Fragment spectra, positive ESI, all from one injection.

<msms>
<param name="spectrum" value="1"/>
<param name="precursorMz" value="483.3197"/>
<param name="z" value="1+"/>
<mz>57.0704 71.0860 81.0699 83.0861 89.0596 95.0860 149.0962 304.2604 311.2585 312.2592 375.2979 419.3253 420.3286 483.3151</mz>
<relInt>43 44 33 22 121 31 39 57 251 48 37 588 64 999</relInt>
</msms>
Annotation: By mass alone: 149.0962 C10H13O+, 95.0860 C7H11+, 89.0596 C4H9O2+, 81.0699 C6H9+, 71.0860 C5H11+, 57.0704 C4H9+. Candidate ion formulas, none certain: C29H43N2O4+ (82% of fragment height). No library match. tR 6.2 min.

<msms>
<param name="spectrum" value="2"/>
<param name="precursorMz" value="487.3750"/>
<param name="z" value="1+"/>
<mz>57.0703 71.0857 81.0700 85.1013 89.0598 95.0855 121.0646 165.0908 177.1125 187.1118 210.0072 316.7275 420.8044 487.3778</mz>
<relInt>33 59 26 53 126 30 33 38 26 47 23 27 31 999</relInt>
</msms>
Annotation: By mass alone: 95.0855 C7H11+, 89.0598 C4H9O2+, 85.1013 C6H13+, 81.0700 C6H9+, 71.0857 C5H11+, 57.0703 C4H9+. Candidate ion formulas, none certain: C29H52NaO4+ (82% of fragment height); C26H51N2O6+ (77% of fragment height). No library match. tR 6.9 min.

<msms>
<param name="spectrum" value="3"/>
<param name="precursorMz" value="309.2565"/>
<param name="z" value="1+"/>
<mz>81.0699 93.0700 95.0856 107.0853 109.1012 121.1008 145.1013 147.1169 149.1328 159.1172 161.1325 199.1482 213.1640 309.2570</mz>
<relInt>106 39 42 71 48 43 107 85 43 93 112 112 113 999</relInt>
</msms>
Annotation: Candidate ion formulas, none certain: C23H33+ (93% of fragment height). Assuming C23H33+: peaks explained: 213.1640 C16H21+, 199.1482 C15H19+, 161.1325 C12H17+, 159.1172 C12H15+, 149.1328 C11H17+, 147.1169 C11H15+, 145.1013 C11H13+, 121.1008 C9H13+, 109.1012 C8H13+, 107.0853 C8H11+, 95.0856 C7H11+, 93.0700 C7H9+, 81.0699 C6H9+. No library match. tR 5.2 min.

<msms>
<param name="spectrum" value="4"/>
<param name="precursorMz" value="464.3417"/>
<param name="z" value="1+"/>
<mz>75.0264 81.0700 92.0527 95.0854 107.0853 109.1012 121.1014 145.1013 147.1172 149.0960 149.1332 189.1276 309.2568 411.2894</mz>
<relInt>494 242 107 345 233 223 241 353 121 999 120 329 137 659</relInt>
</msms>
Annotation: By mass alone: 149.1332 C11H17+, 149.0960 C10H13O+, 147.1172 C11H15+, 145.1013 C11H13+, 121.1014 C9H13+, 109.1012 C8H13+, 107.0853 C8H11+, 95.0854 C7H11+, 81.0700 C6H9+. Formula: undetermined. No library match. tR 5.6 min.

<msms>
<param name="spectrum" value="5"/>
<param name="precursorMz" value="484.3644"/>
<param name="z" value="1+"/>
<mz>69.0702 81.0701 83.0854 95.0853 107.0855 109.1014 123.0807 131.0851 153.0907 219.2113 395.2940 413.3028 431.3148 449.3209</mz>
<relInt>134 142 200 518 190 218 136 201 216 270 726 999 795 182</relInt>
<ion>"C5H9+" "C6H9+" "C6H11+" "C7H11+" "C8H11+" "C8H13+" "C8H11O+" "C10H11+" "C9H13O2+" "C16H27+" "C27H39O2+ (loss of H11NO4)" "" "C27H43O4+ (loss of 2 H2O + NH3)" ""</ion>
</msms>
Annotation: Ion formula probably C27H50NO6+. Estimated probability 0.55. tR 5.6 min.

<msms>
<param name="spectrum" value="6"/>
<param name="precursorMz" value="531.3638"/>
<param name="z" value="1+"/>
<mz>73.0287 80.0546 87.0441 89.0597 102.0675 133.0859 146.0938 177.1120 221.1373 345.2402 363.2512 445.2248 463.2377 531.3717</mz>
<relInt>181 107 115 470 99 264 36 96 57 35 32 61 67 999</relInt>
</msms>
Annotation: By mass alone: 133.0859 C6H13O3+, 89.0597 C4H9O2+, 87.0441 C4H7O2+, 73.0287 C3H5O2+. Candidate ion formulas, none certain: C27H51N2O8+ (69% of fragment height). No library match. tR 4.5 min.

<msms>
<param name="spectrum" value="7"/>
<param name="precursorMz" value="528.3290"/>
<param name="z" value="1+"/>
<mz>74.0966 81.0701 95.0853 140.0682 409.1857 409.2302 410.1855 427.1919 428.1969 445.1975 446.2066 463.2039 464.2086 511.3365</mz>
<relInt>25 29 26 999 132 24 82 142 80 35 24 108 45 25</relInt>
<ion>"" "" "" "C5H11NNaO2+" "" "" "" "" "" "" "" "" "" ""</ion>
</msms>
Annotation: Ion formula probably C29H47NNaO6+. Estimated probability 0.51. tR 5.5 min.

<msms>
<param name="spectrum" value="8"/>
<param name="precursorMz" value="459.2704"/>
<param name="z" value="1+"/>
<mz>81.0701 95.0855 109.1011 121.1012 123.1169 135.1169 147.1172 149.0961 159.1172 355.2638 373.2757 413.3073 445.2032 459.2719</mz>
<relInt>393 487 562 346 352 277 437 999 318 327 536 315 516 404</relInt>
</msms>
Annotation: By mass alone: 159.1172 C12H15+, 149.0961 C10H13O+, 147.1172 C11H15+, 135.1169 C10H15+, 123.1169 C9H15+, 121.1012 C9H13+, 109.1011 C8H13+, 95.0855 C7H11+, 81.0701 C6H9+. Formula: undetermined. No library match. tR 5.3 min.

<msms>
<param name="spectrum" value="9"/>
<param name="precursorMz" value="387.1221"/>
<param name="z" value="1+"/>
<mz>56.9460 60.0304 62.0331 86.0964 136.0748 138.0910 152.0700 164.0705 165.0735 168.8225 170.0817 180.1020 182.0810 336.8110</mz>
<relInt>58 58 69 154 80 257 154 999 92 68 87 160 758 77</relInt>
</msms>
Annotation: By mass alone: 170.0817 C8H12NO3+, 86.0964 C5H12N+. Candidate ion formulas, none certain: C16H23N2O7S+ (73% of fragment height). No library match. tR 2.3 min.

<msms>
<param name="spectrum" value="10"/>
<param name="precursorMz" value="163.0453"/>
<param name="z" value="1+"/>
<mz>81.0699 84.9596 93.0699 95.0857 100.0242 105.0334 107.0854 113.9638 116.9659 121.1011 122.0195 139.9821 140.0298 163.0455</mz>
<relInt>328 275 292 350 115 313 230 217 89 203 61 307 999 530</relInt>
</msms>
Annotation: Formula: undetermined. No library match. tR 5.7 min.

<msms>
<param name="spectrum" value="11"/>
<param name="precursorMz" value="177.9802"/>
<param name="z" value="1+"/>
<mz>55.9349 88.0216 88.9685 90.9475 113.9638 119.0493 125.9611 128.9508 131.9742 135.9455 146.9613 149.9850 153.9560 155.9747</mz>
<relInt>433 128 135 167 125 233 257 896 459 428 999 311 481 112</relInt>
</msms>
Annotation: Likely inorganic or metal-containing ion. Estimated probability 0.80. tR 1.2 min.

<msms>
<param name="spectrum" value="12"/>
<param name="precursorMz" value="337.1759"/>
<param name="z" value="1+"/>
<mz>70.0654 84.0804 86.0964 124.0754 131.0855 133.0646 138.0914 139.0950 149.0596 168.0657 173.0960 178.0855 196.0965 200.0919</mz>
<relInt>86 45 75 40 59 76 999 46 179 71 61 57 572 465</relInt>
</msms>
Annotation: Candidate ion formulas, none certain: C17H25N2O5+ (93% of fragment height). Top candidate: [M+H]+ of C17H24N2O5. Assuming C17H25N2O5+: fragment formulas: 200.0919 C9H14NO4+, 196.0965 C10H14NO3+, 178.0855 C10H12NO2+, 173.0960 C12H13O+, 168.0657 C8H10NO3+, 149.0596 C9H9O2+, 138.0914 C8H12NO+, 133.0646 C9H9O+, 131.0855 C10H11+, 86.0964 C5H12N+, 84.0804 C5H10N+, 70.0654 C4H8N+. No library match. tR 2.6 min.

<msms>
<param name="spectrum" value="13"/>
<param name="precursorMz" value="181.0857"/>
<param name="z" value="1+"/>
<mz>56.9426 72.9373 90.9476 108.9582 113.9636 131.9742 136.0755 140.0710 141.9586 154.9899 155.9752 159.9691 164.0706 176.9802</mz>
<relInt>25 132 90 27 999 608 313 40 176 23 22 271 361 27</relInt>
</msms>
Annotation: Ion formula probably C10H13O3+. Much of the strong signal is not assigned to this ion. tR 2.0 min.

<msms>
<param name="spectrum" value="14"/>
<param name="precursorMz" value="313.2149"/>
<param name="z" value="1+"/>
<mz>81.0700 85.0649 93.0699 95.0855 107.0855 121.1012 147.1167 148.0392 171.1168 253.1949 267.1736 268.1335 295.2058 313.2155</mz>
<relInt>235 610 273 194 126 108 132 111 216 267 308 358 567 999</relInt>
<ion>"C6H9+" "C5H9O+" "C7H9+" "C7H11+" "C8H11+" "C9H13+" "C11H15+" "" "C13H15+" "C19H25+ (loss of C2H4O2)" "C19H23O+ (loss of C2H6O)" "" "C21H27O+ (loss of H2O)" "C21H29O2+ precursor"</ion>
</msms>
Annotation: Ion formula probably C21H29O2+. Estimated probability 0.84. tR 4.2 min.

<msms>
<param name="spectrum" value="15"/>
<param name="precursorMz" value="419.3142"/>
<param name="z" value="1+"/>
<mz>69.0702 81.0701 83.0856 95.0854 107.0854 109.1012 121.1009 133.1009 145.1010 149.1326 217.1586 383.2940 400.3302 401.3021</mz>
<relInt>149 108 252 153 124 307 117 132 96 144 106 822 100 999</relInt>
<ion>"C5H9+" "C6H9+" "C6H11+" "C7H11+" "C8H11+" "C8H13+" "C9H13+" "C10H13+" "C11H13+" "C11H17+" "C15H21O+" "C26H39O2+ (loss of 2 H2O)" "" ""</ion>
</msms>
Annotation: Ion formula C26H43O4+; adduct and structure open. Estimated probability 0.98. tR 6.1 min.

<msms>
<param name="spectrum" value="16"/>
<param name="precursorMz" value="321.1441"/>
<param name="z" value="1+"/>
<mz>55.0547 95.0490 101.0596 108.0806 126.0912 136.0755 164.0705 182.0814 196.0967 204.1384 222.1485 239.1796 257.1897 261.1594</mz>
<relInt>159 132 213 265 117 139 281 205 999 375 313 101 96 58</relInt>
<ion>"C4H7+" "C6H7O+" "C5H9O2+" "C7H10N+" "C7H12NO+" "C8H10NO+" "C9H10NO2+" "C9H12NO3+" "C10H14NO3+" "C13H18NO+" "C13H20NO2+ (loss of C3HNO3)" "" "" ""</ion>
</msms>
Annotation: C16H21N2O5+; most likely C16H20N2O5 as [M+H]+. No structure assigned. Estimated probability 0.76. tR 2.8 min.

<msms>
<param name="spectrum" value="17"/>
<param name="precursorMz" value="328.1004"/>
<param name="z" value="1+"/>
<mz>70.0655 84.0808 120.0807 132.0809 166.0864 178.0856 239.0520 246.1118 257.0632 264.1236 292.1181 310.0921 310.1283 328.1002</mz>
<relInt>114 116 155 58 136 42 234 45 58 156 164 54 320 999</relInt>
<ion>"C4H8N+" "C5H10N+" "C8H10N+" "C9H10N+" "C9H12NO2+" "C10H12NO2+" "C9H12NaO6+ (loss of C3H7NO2)" "" "C9H14NaO7+ (loss of C3H5NO)" "" "" "" "" "C12H19NNaO8+ precursor"</ion>
</msms>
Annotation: C12H19NNaO8+; most likely C12H19NO8 as [M+Na]+. No structure assigned. This ion alone may not settle the call. Estimated probability 0.92. tR 0.5 min.

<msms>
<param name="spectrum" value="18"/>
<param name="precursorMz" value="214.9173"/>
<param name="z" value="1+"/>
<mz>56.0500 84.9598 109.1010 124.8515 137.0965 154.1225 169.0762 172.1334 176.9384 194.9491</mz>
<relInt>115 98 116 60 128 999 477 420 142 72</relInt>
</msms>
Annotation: Formula: undetermined. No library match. tR 1.8 min.

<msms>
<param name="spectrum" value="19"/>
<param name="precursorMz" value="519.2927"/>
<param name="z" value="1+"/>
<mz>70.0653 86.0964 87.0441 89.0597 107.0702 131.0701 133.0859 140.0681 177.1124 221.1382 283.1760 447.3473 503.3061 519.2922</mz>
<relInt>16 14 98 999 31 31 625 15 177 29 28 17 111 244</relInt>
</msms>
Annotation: By mass alone: 133.0859 C6H13O3+, 89.0597 C4H9O2+, 87.0441 C4H7O2+. Formula: undetermined. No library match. tR 2.8 min.

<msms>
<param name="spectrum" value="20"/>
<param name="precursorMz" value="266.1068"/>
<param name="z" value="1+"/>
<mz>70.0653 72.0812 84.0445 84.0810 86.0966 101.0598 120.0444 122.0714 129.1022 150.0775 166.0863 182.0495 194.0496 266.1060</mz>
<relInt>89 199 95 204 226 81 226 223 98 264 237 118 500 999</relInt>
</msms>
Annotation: By mass alone: 150.0775 C6H8N5+, 122.0714 C6H8N3+, 101.0598 C5H9O2+, 86.0966 C5H12N+, 84.0810 C5H10N+, 84.0445 C4H6NO+, 72.0812 C4H10N+, 70.0653 C4H8N+. Formula: undetermined. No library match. tR 0.5 min.

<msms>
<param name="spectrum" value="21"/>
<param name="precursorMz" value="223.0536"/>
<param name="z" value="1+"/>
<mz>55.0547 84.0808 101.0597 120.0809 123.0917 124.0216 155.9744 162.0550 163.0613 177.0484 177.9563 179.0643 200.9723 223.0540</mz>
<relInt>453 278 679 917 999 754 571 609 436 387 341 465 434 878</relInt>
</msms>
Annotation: Mass differences fit CO2 to 179.0643, CH2O2 to 177.0484. Candidate ion formulas, none certain: C10H11N2O2S+ (60% of fragment height). Top candidate: [M+H]+ of C10H10N2O2S. Assuming C10H11N2O2S+: peaks explained: 179.0643 C9H11N2S+, 177.0484 C9H9N2S+, 162.0550 C9H8NO2+, 124.0216 C6H6NS+, 123.0917 C7H11N2+, 120.0809 C8H10N+, 55.0547 C4H7+. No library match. tR 0.5 min.

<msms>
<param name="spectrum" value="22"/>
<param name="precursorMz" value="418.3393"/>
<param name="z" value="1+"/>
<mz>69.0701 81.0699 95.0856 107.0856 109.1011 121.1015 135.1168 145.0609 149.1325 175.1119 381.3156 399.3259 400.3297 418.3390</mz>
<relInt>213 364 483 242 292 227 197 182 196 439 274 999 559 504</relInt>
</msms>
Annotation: Ion formula probably C27H45O3+. The selected precursor is its M+1 isotope peak. Estimated probability 0.81. tR 6.0 min.

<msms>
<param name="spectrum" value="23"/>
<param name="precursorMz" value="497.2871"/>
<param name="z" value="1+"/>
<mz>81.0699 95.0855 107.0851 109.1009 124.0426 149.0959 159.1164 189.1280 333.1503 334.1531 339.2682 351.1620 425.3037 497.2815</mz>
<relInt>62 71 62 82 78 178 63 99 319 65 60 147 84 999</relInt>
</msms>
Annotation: By mass alone: 159.1164 C12H15+, 109.1009 C8H13+, 107.0851 C8H11+, 95.0855 C7H11+, 81.0699 C6H9+. Formula: undetermined. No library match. tR 4.8 min.

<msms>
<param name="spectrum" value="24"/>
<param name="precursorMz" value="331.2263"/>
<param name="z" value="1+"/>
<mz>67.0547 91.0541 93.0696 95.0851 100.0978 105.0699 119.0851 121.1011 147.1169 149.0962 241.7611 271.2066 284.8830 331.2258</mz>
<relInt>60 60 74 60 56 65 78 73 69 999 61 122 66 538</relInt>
<ion>"C5H7+" "C7H7+" "C7H9+" "C7H11+" "" "C8H9+" "C9H11+" "C9H13+" "C11H15+" "C10H13O+" "" "C19H27O+ (loss of C2H4O2)" "" "C21H31O3+ precursor"</ion>
</msms>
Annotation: C21H31O3+; most likely C21H30O3 as [M+H]+. No structure assigned. Estimated probability 0.71. tR 6.9 min.
Ranked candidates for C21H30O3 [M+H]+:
- COC(=O)C1(C)CCCC2(C)C1CCC1=CC(=O)C3(C)CCC12C3 (0.38)
- COC(=O)C1(C)CCCC2(C)C3CC4C(=O)CC3(C=C4C)CCC12 (0.16)
- Totarol-19-Carboxylic Acid, Methyl Ester, COC(=O)C1(C)CCCC2(C)c3ccc(O)c(C(C)C)c3CCC12 (0.05)
- C=C1C(=O)C23CCC1CC2C1(C)CCCC(C)(C(=O)OC)C1CC3 (0.04)
- 15-Oxo-kaur-16-en-19-oic acid methyl ester, C=C1C(=O)C23CCC4C(C)(C(=O)OC)CCCC4(C)C2CCC1C3 (0.04)
- not listed (0.33)

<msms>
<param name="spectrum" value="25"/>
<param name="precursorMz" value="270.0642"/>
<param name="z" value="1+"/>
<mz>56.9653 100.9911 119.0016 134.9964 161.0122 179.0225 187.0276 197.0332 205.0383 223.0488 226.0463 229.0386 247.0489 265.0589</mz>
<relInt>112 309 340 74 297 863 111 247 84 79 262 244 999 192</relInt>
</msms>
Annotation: Probably not a sample metabolite as such: calcium adduct ion, CaC10H16NO5+. Estimated probability 0.91. tR 1.5 min.

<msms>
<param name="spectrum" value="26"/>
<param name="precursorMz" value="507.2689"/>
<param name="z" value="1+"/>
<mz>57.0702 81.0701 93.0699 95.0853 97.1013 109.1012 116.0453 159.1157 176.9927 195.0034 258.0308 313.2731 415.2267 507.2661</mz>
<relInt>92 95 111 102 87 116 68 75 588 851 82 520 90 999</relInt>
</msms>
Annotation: By mass alone: 109.1012 C8H13+, 97.1013 C7H13+, 95.0853 C7H11+, 93.0699 C7H9+, 81.0701 C6H9+, 57.0702 C4H9+. Formula: undetermined. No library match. tR 6.4 min.

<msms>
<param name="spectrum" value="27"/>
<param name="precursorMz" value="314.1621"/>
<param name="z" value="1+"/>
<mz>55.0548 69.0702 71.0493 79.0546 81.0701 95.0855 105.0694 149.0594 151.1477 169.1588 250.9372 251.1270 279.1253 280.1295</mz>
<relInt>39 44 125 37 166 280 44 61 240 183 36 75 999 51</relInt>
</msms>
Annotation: Mass differences fit H2O + NH3 to 279.1253. By mass alone: 169.1588 C11H21O+, 151.1477 C11H19+, 95.0855 C7H11+, 81.0701 C6H9+, 71.0493 C4H7O+. Candidate ion formulas, none certain: C14H25N3O3P+ (86% of fragment height). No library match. tR 2.8 min.

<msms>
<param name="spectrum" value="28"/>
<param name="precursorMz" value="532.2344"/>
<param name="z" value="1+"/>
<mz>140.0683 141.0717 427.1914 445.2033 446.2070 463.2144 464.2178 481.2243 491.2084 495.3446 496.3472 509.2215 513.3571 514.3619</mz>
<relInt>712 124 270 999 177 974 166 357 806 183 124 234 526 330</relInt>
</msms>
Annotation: Candidate ion formulas, none certain: C26H39NNaO7S+ (72% of fragment height). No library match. tR 5.2 min.

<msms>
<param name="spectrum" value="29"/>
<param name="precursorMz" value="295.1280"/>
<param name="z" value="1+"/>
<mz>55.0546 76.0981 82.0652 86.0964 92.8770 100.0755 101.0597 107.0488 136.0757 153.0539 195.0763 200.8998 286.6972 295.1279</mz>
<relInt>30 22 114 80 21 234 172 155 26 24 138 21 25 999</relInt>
<ion>"C4H7+" "" "C5H8N+" "C5H12N+" "" "C5H10NO+" "C5H9O2+" "C7H7O+" "C8H10NO+" "C8H9O3+" "C9H11N2O3+" "" "" "C14H19N2O5+ precursor"</ion>
</msms>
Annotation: Ion formula probably C14H19N2O5+. Estimated probability 0.69. tR 2.3 min.

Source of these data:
Organism: Rattus norvegicus
MS platform: maXis
Method: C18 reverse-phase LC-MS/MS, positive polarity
Material: feces
Title: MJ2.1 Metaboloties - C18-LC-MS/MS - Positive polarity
Keywords: MJ2.1 metabolites
